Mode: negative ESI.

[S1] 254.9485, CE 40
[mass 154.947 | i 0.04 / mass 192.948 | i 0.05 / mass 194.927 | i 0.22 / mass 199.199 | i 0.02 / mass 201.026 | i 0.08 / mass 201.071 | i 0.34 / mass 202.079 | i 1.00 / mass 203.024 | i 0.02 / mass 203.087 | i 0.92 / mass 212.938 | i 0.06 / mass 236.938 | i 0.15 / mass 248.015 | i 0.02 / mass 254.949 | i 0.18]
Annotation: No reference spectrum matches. No formula scored well. The spectrum may be mixed. It comes off at 2.4 min.

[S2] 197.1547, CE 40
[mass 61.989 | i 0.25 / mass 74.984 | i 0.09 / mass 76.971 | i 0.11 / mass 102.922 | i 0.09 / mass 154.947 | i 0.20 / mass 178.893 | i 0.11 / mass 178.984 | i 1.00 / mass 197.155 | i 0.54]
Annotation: Best ion formula, uncertain: C12H21O2-. Some main peaks are unassigned, so the spectrum may be mixed. The spectrum may be mixed. It comes off at 2.4 min.

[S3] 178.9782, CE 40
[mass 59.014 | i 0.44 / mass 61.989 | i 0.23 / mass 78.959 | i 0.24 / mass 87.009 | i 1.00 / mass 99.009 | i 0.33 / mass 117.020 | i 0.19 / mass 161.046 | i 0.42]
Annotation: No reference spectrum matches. No formula scored well. By mass alone: 87.009 C3H3O3-, 59.014 C2H3O2-. The spectrum may be mixed. It comes off at 2.4 min.

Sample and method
Instrument: Thermo Orbitrap Exploris 120
Sample metadata: run type: pooled QC; chromatography: HILIC; Premier ZHILIC column (2.1 × 100 mm, 1.7 μm); material: Colon
Study: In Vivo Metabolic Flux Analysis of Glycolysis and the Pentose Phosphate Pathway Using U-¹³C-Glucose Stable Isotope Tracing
